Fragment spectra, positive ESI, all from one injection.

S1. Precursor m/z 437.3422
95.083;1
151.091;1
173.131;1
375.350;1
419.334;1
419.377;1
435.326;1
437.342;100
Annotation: Ion formula probably C30H45O2+. A better scan would help confirm this. Retention 344 s.

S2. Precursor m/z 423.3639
109.097;10
121.098;11
205.158;10 <C14H21O+>
205.195;14 <C15H25+>
217.194;21 <C16H25+>
219.173;23 <C15H23O+>
327.268;61 <C23H35O+ (C7H12 lost)>
328.275;12
339.271;17 <C24H35O+ (C6H12 lost)>
423.363;100 <C30H47O+ precursor>
Annotation: Likely formula C30H46O ([M+H]+, ion C30H47O+). Retention 358 s.

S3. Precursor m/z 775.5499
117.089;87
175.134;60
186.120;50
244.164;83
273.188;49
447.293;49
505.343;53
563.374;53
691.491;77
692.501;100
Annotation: No confident formula. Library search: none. Retention 370 s.

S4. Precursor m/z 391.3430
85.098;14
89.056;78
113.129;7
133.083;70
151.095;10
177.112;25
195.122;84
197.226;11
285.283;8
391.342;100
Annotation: Ion formula probably C22H47O5+. A better scan would help confirm this. Retention 320 s.

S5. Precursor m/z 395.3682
81.066;4
133.099;6
145.099;10 <C11H13+>
147.115;6 <C11H15+>
159.115;10 <C12H15+>
173.132;4 <C13H17+>
241.194;3 <C18H25+>
255.211;4 <C19H27+>
275.273;3 <C20H35+>
395.368;100 <C29H47+ precursor>
Annotation: Ion formula probably C29H47+. Likely class: Steroids and steroid derivatives. Retention 360 s.
Structure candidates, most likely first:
- Ikshusterol, CCC(CCC(C)C1CCC2C3C(O)C=C4CC(O)CCC4(C)C3CCC12C)C(C)C as [M+H-2H2O]+, p=0.19
- Stigmast-4-ene-3,6-diol, CCC(CCC(C)C1CCC2C3CC(O)C4=CC(O)CCC4(C)C3CCC12C)C(C)C as [M+H-2H2O]+, p=0.04
- CCC(CCC(C)C1CCC2C3C=CC4=CC=CCC4(C)C3CCC12C)C(C)C as [M+H]+, p=0.04
- other, p=0.73

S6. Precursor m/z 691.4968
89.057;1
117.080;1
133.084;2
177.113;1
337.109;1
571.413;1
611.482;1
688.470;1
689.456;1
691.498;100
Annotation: Ion formula probably C35H72NaO11+. This ion alone may not settle the call. Retention 326 s.

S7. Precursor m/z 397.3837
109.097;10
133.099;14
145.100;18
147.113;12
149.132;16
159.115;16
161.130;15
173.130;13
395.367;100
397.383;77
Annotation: Ion formula probably C29H49+. A better scan would help confirm this. Retention 358 s.

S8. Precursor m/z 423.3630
121.098;10
147.115;8 <C11H15+>
205.159;9 <C14H21O+>
205.194;11 <C15H25+>
217.194;17 <C16H25+>
219.175;27 <C15H23O+>
327.269;66 <C23H35O+ (C7H12 lost)>
328.272;13
339.267;21 <C24H35O+ (C6H12 lost)>
423.363;100 <C30H47O+ precursor>
Annotation: Likely formula C30H46O ([M+H]+, ion C30H47O+). Retention 360 s.

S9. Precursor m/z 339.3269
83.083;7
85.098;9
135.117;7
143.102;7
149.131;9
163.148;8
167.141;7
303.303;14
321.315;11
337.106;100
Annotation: Likely formula C22H42O2 ([M+H]+, ion C22H43O2+). Much of the strong signal is not assigned to this ion. Retention 326 s.

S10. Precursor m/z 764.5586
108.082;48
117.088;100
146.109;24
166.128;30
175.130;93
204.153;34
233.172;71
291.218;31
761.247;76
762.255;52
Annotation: Ion formula probably C42H79NNaO9+. This ion alone may not settle the call. Much of the strong signal is not assigned to this ion. Retention 370 s.

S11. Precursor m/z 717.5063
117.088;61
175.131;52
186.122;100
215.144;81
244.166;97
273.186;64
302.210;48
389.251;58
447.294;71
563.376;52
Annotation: No confident formula. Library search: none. Retention 354 s.

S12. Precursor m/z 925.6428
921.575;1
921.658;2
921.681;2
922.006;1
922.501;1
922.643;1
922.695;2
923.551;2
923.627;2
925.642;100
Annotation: Ion formula probably C46H94NaO16+. This ion alone may not settle the call. Retention 334 s.

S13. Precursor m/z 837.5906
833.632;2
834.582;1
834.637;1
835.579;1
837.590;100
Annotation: Ion formula probably C42H86NaO14+. This ion alone may not settle the call. Retention 334 s.

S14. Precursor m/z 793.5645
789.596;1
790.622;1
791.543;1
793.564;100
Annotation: Ion formula probably C40H82NaO13+. This ion alone may not settle the call. Retention 336 s.

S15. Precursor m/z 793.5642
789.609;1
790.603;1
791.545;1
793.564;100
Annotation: Ion formula probably C40H82NaO13+. This ion alone may not settle the call. Retention 335 s.

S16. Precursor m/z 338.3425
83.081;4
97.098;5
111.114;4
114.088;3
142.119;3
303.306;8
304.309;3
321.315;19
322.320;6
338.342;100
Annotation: Composition C22H44NO+; not identified further. A better scan would help confirm this. Retention 356 s.

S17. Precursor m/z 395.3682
81.066;5
133.099;6
145.099;11 <C11H13+>
147.115;6 <C11H15+>
159.115;10 <C12H15+>
173.132;4 <C13H17+>
241.196;3 <C18H25+>
255.211;3 <C19H27+>
275.273;3 <C20H35+>
395.368;100 <C29H47+ precursor>
Annotation: Ion formula probably C29H47+. Likely class: Steroids and steroid derivatives. Retention 361 s.
Structure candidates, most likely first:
- Ikshusterol, CCC(CCC(C)C1CCC2C3C(O)C=C4CC(O)CCC4(C)C3CCC12C)C(C)C as [M+H-2H2O]+, p=0.19
- Stigmast-4-ene-3,6-diol, CCC(CCC(C)C1CCC2C3CC(O)C4=CC(O)CCC4(C)C3CCC12C)C(C)C as [M+H-2H2O]+, p=0.04
- CCC(CCC(C)C1CCC2C3C=CC4=CC=CCC4(C)C3CCC12C)C(C)C as [M+H]+, p=0.04
- other, p=0.73

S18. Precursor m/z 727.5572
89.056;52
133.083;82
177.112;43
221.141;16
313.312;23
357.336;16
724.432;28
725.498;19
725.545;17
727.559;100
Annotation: Ion formula probably C38H79O12+. Retention 337 s.

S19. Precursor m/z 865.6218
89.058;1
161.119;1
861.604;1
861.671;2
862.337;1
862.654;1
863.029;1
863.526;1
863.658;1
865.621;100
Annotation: Ion formula probably C44H90NaO14+. This ion alone may not settle the call. Retention 357 s.

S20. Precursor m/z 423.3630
121.098;10
137.130;7
175.148;8 <C13H19+>
205.195;10 <C15H25+>
217.195;14 <C16H25+>
219.174;19 <C15H23O+>
327.268;55 <C23H35O+ (C7H12 lost)>
328.273;12
339.270;18 <C24H35O+ (C6H12 lost)>
423.363;100 <C30H47O+ precursor>
Annotation: Likely formula C30H46O ([M+H]+, ion C30H47O+). Retention 359 s.

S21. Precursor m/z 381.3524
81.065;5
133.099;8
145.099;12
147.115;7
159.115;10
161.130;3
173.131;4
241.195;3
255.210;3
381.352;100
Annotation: Likely formula C28H48O2 ([M+H-2H2O]+, ion C28H45+). Retention 350 s.

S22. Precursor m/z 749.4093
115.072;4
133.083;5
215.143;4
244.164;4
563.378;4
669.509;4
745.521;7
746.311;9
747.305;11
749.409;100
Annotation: No confident formula. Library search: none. Retention 371 s.

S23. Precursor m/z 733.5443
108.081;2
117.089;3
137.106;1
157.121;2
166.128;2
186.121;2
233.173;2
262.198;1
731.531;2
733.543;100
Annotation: Ion formula probably C38H78NaO11+. This ion alone may not settle the call. Retention 361 s.

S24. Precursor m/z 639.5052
89.055;51
133.084;63
177.111;40
221.138;22
265.164;14 <C12H25O6+>
313.312;19 <C20H41O2+>
357.337;19 <C22H45O3+>
415.250;21 <C18H39O10+>
637.421;17
639.506;100 <C34H71O10+ precursor>
Annotation: Likely formula C34H70O10 ([M+H]+, ion C34H71O10+). Likely class: Organooxygen compounds. Retention 339 s.
Structure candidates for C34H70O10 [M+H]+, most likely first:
- CCCCCCCCCCCCCCCCOCCOCCOCCOCCOCCOCCOCCOCCOCCO, p=0.45
- other, p=0.55

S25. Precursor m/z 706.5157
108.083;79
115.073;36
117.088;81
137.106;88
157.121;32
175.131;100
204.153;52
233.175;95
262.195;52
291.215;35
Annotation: Ion formula probably C41H73NO6P+. This ion alone may not settle the call. Retention 354 s.

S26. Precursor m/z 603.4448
117.088;5
157.102;5 <C12H13+>
186.123;13
215.144;8 <C15H19O+>
244.165;6
273.188;4
389.251;5 <C18H38NaO7+>
447.294;4 <C21H44NaO8+>
505.336;4 <C24H50NaO9+ (C7H14 lost)>
603.444;100 <C31H64NaO9+ precursor>
Annotation: Ion formula probably C31H64NaO9+. Retention 328 s.
Structure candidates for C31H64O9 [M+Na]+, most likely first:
- CCCCCCCOCC(C)OCC(C)OCC(C)OCC(C)OCC(C)OCC(C)OCC(C)OCC(C)O (in silico), p=0.11
- other, p=0.89

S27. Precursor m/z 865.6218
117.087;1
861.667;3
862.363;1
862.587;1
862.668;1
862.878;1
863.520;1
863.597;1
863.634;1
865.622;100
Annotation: Ion formula probably C44H90NaO14+. This ion alone may not settle the call. Retention 358 s.

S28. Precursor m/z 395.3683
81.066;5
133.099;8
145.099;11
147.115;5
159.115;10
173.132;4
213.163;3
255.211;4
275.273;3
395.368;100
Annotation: Ion formula probably C29H47+. Retention 359 s.

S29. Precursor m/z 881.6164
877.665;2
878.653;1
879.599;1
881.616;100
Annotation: Composition C44H90NaO15+; not identified further. This ion alone may not settle the call. Retention 334 s.

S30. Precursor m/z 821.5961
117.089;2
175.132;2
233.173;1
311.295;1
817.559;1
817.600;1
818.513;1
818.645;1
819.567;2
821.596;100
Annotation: Ion formula probably C42H86NaO13+. This ion alone may not settle the call. Retention 358 s.

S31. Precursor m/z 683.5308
89.055;64
133.084;81
177.112;58 <C8H17O4+>
221.137;19 <C10H21O5+>
225.256;18 <C16H33+>
309.191;9 <C14H29O7+>
313.309;23 <C20H41O2+>
357.334;23 <C22H45O3+>
459.277;13 <C20H43O11+>
683.533;100 <C36H75O11+ precursor>
Annotation: Likely formula C36H74O11 ([M+H]+, ion C36H75O11+). Likely class: Organooxygen compounds. Retention 337 s.
Structure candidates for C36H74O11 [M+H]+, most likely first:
- CCCCCCCCCCCCCCCCOCCOCCOCCOCCOCCOCCOCCOCCOCCOCCO, p=0.49
- other, p=0.51

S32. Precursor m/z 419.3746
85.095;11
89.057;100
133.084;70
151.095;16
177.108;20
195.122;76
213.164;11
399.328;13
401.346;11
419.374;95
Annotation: Ion formula probably C24H51O5+. A better scan would help confirm this. Much of the strong signal is not assigned to this ion. Retention 343 s.

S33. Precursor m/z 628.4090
89.055;5
117.089;5
133.083;8
177.108;8
545.401;31 <C26H53N6O6+ (C3HNO2 lost)>
546.409;19
547.410;5
625.486;7
626.429;9
628.407;100 <C29H54N7O8+ precursor>
Annotation: Ion formula probably C29H54N7O8+. The call may need more than this one scan. Retention 329 s.

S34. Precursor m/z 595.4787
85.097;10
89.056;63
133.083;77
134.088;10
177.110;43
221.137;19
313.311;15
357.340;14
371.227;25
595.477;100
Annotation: Likely formula C32H66O9 ([M+H]+, ion C32H67O9+). Retention 339 s.

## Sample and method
Sample origin: Homo sapiens
MS platform: maXis
Material: skin
Clinical group: healthy
Data set: DrugMetabolism
Accession: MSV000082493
